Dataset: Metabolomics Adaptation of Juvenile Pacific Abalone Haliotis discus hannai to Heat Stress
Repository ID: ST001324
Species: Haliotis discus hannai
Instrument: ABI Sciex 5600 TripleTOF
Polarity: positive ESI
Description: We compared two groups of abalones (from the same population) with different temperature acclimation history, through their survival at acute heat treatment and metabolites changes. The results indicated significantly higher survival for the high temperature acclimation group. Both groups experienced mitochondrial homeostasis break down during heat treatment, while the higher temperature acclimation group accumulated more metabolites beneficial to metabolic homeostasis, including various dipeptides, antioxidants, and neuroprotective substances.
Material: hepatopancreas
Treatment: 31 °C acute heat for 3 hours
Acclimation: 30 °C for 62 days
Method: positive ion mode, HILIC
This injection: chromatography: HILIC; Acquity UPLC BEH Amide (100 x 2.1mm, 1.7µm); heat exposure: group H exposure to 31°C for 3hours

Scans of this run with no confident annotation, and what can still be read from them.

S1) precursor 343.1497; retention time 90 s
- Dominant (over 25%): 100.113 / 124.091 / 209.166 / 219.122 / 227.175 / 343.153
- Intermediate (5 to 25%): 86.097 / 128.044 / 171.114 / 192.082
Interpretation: By mass alone: 100.113 C6H14N+, 86.097 C5H12N+. No formula scored well. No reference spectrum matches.

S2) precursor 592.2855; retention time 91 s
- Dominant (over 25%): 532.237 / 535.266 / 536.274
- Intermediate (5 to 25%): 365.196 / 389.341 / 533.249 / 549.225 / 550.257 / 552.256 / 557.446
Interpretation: Formula candidates: C27H47NO11P+ 0.22. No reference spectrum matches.

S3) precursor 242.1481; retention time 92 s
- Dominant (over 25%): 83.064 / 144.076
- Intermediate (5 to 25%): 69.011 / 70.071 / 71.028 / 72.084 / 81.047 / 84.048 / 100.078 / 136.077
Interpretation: By mass alone: 100.078 C5H10NO+. No formula scored well. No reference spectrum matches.

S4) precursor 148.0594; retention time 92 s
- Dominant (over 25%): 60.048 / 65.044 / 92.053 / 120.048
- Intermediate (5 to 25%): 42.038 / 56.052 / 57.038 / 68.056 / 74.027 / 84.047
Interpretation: Ion formula probably C5H10NO4+. Much of the strong signal is not assigned to this ion.

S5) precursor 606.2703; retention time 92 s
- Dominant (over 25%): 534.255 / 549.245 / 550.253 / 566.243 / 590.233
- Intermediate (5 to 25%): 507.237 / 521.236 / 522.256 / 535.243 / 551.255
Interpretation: No formula scored well. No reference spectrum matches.

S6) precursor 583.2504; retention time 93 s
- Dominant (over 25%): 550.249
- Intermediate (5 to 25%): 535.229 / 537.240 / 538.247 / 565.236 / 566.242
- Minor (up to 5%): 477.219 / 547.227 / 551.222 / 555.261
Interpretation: Formula candidates: C34H33F2N4O3+ 0.27. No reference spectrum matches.

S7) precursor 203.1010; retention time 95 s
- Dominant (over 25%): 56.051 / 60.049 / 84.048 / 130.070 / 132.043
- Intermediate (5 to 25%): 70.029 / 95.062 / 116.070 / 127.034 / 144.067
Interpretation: Composition C8H15N2O4+; not identified further. Another ion of the same compound would help confirm this. Much of the strong signal is not assigned to this ion.

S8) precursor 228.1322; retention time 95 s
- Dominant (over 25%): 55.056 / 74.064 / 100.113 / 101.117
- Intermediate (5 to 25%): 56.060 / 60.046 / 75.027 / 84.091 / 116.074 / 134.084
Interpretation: By mass alone: 100.113 C6H14N+, 60.046 C2H6NO+, 55.056 C4H7+. No formula scored well. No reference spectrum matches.

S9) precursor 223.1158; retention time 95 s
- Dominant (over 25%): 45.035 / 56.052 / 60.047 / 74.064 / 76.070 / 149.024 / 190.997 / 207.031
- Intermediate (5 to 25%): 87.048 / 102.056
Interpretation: By mass alone: 102.056 C4H8NO2+, 45.035 C2H5O+. No formula scored well. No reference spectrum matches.

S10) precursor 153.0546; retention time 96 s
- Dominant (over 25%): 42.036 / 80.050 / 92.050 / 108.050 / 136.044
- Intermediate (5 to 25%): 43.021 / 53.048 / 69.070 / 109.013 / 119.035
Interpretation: By mass alone: 80.050 C5H6N+, 69.070 C5H9+. No formula scored well. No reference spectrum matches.

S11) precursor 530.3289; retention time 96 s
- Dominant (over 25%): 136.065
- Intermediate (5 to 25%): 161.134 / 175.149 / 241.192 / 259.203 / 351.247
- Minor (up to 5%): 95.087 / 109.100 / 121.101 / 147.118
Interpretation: Composition C27H48NO9+; not identified further. This scan alone may not settle the call. Much of the strong signal is not assigned to this ion.

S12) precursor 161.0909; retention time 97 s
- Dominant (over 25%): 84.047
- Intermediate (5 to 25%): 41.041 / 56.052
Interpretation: Ion formula probably C6H13N2O3+. Another ion of the same compound would help confirm this. Much of the strong signal is not assigned to this ion.

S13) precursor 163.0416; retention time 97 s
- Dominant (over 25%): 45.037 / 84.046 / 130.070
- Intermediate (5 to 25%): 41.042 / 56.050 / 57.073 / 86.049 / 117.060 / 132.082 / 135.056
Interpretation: Ion formula probably C6H11O3S+. Another ion of the same compound would help confirm this. Much of the strong signal is not assigned to this ion.

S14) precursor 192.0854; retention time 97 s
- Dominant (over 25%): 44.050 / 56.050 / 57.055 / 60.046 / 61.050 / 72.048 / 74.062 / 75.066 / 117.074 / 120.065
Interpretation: Ion formula probably C7H14NO5+.

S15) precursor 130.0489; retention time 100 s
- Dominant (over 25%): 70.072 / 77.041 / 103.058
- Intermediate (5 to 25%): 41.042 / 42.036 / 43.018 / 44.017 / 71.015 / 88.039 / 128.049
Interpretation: Ion formula probably C5H8NO3+. The call may need more than this one scan.
